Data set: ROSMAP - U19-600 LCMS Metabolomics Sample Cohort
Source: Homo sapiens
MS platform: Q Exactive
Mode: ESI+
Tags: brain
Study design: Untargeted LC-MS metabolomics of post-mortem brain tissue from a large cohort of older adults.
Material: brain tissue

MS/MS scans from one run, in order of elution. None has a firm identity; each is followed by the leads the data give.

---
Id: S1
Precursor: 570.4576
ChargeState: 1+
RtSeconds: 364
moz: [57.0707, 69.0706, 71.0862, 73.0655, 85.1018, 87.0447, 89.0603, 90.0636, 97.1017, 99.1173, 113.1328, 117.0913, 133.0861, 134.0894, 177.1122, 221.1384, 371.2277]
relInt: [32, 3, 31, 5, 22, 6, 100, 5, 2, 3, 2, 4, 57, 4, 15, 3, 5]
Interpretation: Tentatively CCCCCCCCCCCCCOCCOCCOCCOCCOCCOCCOCCOCCO or a related isomer (C29H60O9, [M+NH4]+). Class: Organooxygen compounds. (p = 0.52).
Candidates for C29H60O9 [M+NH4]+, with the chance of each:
CCCCCCCCCCCCCOCCOCCOCCOCCOCCOCCOCCOCCO, p=0.41
CC(C)CCCCCCCCCCOCCOCCOCCOCCOCCOCCOCCOCCO, p=0.10
other, p=0.49

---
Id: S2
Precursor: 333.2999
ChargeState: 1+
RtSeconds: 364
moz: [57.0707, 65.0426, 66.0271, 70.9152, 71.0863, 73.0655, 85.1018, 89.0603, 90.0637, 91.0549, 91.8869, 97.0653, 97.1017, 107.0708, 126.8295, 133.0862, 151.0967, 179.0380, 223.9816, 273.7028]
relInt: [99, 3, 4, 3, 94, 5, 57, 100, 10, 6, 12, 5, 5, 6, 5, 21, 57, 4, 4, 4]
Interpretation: Fragment formulas: 151.0967 C6H15O4+, 85.1018 C6H13+, 71.0863 C5H11+, 57.0707 C4H9+. Tentatively 2-[2-(2-tridecoxyethoxy)ethoxy]ethanol, CCCCCCCCCCCCCOCCOCCOCCO or a related isomer (C19H40O4, [M+H]+). (p = 0.64).
Candidates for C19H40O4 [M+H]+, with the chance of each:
2-[2-(2-tridecoxyethoxy)ethoxy]ethanol, CCCCCCCCCCCCCOCCOCCOCCO, p=0.64
2-[2-[2-(11-methyldodecoxy)ethoxy]ethoxy]ethanol, CC(C)CCCCCCCCCCOCCOCCOCCO, p=0.04
other, p=0.32

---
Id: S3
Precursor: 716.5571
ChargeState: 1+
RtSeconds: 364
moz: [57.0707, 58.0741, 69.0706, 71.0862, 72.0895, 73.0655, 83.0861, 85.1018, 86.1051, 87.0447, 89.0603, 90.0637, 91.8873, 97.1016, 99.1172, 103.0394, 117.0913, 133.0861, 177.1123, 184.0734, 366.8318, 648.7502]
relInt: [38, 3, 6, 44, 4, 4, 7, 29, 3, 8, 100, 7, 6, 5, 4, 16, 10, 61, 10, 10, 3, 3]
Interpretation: Fragments with one fitting formula: 133.0861 C6H13O3+, 117.0913 C6H13O2+, 103.0394 C4H7O3+, 89.0603 C4H9O2+, 85.1018 C6H13+. No confident formula. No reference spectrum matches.

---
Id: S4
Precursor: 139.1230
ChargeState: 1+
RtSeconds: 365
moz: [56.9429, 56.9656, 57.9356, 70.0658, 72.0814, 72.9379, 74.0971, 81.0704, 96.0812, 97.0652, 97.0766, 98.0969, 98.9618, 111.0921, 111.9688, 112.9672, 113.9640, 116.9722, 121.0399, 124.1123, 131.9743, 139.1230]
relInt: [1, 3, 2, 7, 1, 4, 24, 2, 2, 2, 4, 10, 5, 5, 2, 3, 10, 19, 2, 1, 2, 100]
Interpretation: Mass differences fit C2H4 to 111.0921, C3H6 to 97.0766. Best ion formula, uncertain: C8H15N2+. This spectrum alone may not be enough to confirm it. (p = 0.78)

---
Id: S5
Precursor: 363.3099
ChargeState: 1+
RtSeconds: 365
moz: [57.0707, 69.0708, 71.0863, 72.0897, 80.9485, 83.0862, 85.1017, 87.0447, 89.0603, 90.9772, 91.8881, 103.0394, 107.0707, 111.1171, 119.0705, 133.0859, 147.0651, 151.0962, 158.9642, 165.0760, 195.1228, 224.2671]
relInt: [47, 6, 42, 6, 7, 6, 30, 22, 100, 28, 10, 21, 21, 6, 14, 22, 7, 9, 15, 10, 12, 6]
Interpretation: Tentatively 3,6,9,12-Tetraoxatetracosan-1-ol, CCCCCCCCCCCCOCCOCCOCCOCCO or a related isomer (C20H42O5, [M+H]+). (p = 0.70).
Candidates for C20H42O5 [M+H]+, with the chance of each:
3,6,9,12-Tetraoxatetracosan-1-ol, CCCCCCCCCCCCOCCOCCOCCOCCO, p=0.19
2-[2-[2-[2-(3-methylundecoxy)ethoxy]ethoxy]ethoxy]ethanol, CCCCCCCCC(C)CCOCCOCCOCCOCCO, p=0.05
other, p=0.76

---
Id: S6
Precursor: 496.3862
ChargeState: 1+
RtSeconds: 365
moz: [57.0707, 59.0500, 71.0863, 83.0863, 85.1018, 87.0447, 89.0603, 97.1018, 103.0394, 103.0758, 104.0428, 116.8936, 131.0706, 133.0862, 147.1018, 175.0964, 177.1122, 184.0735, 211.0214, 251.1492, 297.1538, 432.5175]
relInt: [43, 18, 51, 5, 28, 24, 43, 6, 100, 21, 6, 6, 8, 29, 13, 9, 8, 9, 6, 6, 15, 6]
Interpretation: Tentatively CCCCCCCCCCCCCOCCOCCOCCOCCOCCOCC(=O)O or a related isomer (C25H50O8, [M+NH4]+). (p = 0.58).
Candidates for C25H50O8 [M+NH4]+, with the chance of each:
CCCCCCCCCCCCCOCCOCCOCCOCCOCCOCC(=O)O, p=0.58
other, p=0.42

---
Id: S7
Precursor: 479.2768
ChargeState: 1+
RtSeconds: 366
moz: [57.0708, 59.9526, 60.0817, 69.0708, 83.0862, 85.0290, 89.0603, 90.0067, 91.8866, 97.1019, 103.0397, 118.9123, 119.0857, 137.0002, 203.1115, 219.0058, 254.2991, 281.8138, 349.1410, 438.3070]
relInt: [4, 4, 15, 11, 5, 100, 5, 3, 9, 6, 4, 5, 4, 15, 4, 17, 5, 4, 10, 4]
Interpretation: Fragments with one fitting formula: 97.1019 C7H13+, 85.0290 C4H5O2+, 83.0862 C6H11+. No confident formula. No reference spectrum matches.

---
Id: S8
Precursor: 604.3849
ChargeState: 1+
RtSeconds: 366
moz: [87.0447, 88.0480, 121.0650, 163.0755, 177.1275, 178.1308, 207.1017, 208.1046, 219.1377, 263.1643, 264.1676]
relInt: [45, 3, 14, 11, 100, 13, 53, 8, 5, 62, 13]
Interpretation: Likely Cc1cc(CCC(=O)OCCOCCOCCOC(=O)CCc2cc(C)c(O)c(C(C)(C)C)c2)cc(C(C)(C)C)c1O (C34H50O8, [M+NH4]+). (p = 0.85).
Candidates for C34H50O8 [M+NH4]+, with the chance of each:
Cc1cc(CCC(=O)OCCOCCOCCOC(=O)CCc2cc(C)c(O)c(C(C)(C)C)c2)cc(C(C)(C)C)c1O, p=0.85
other, p=0.15

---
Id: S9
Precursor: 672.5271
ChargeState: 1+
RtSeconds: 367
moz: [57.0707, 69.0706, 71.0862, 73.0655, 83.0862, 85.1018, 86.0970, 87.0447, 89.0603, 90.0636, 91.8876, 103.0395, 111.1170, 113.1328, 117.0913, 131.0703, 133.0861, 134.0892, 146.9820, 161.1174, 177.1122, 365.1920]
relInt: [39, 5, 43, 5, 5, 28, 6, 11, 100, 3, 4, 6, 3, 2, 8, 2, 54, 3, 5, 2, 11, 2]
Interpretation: Fragments: 177.1122 C8H17O4+, 133.0861 C6H13O3+, 89.0603 C4H9O2+, 85.1018 C6H13+, 71.0862 C5H11+, 57.0707 C4H9+. Tentatively CCCCCCCCCCCCCCOCCOCCOCCOCCOCCOCCOCCOCCOCCOCCO or a related isomer (C34H70O11, [M+NH4]+). (p = 0.59).
Candidates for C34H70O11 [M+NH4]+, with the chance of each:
CCCCCCCCCCCCCCOCCOCCOCCOCCOCCOCCOCCOCCOCCOCCO, p=0.59
other, p=0.41

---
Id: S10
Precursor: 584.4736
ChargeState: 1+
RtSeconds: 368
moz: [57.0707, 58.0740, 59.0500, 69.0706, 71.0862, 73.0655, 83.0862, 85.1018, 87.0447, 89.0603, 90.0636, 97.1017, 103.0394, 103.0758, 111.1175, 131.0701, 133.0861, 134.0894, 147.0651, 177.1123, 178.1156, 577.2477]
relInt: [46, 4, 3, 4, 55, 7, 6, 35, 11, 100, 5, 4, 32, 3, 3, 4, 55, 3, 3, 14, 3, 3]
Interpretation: Tentatively CCCCCCCCCCCCCCOCCOCCOCCOCCOCCOCCOCCOCCO or a related isomer (C30H62O9, [M+NH4]+). (p = 0.50).
Candidates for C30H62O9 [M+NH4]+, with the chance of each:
CCCCCCCCCCCCCCOCCOCCOCCOCCOCCOCCOCCOCCO, p=0.50
other, p=0.50

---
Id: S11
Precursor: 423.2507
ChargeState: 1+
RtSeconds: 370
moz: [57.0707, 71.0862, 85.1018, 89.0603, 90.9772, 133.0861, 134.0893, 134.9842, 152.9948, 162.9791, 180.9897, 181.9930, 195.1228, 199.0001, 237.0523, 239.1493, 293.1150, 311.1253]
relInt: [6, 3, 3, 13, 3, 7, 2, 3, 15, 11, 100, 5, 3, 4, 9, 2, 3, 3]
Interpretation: Tentatively dibutyl 2-dibutoxyphosphorylbutanedioate, CCCCOC(=O)CC(C(=O)OCCCC)P(=O)(OCCCC)OCCCC (C20H39O7P, [M+H]+). (p = 0.53).
Candidates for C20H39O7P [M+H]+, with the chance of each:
dibutyl 2-dibutoxyphosphorylbutanedioate, CCCCOC(=O)CC(C(=O)OCCCC)P(=O)(OCCCC)OCCCC, p=0.53
other, p=0.47

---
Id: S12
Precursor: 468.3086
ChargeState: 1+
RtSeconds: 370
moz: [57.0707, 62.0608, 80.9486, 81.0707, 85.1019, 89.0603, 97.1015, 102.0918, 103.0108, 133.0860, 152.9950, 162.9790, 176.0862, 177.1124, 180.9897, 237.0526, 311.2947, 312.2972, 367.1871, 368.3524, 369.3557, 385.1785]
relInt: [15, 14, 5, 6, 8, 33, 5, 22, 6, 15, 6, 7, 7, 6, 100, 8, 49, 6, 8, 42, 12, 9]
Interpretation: Best ion formula, uncertain: C22H47NO7P+. A better scan would help confirm this. (p = 0.73)

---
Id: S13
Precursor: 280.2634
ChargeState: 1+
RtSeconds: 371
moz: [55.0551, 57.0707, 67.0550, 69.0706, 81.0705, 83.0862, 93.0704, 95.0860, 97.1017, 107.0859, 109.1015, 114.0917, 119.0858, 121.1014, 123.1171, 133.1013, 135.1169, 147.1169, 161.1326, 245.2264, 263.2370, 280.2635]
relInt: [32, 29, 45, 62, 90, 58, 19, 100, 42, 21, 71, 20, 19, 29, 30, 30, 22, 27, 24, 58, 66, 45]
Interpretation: Mass differences fit NH3 to 263.2370, H2O + NH3 to 245.2264. A weak lead: FA 18:2 amide, C18H33NO, [M+H]+. (p = 0.66)

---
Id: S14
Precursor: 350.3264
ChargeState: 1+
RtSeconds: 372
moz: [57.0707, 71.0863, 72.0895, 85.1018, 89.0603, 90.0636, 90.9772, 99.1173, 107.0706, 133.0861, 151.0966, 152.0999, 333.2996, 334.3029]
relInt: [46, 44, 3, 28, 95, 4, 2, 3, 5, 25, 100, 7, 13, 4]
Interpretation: Tentatively 2-[2-(2-tridecoxyethoxy)ethoxy]ethanol, CCCCCCCCCCCCCOCCOCCOCCO or a related isomer (C19H40O4, [M+NH4]+). (p = 0.59).
Candidates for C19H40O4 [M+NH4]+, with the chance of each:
2-[2-(2-tridecoxyethoxy)ethoxy]ethanol, CCCCCCCCCCCCCOCCOCCOCCO, p=0.59
2-[2-[2-(11-methyldodecoxy)ethoxy]ethoxy]ethanol, CC(C)CCCCCCCCCCOCCOCCOCCO, p=0.07
other, p=0.34

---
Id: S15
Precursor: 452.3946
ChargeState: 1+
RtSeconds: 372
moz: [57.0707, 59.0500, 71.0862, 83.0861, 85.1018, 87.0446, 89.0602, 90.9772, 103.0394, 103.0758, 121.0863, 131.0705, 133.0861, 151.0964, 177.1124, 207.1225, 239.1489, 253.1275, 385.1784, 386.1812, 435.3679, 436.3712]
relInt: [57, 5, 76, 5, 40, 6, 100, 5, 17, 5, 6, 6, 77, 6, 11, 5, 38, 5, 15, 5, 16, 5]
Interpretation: Peaks explained: 239.1489 C10H23O6+, 151.0964 C6H15O4+, 103.0394 C4H7O3+, 85.1018 C6H13+, 71.0862 C5H11+, 57.0707 C4H9+. Tentatively CCCCCCCCCCCCCCOCCOCCOCCOCCOCCO or a related isomer (C24H50O6, [M+NH4]+). Class: Organooxygen compounds. (p = 0.57).
Candidates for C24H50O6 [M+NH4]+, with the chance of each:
CCCCCCCCCCCCCCOCCOCCOCCOCCOCCO, p=0.57
other, p=0.43
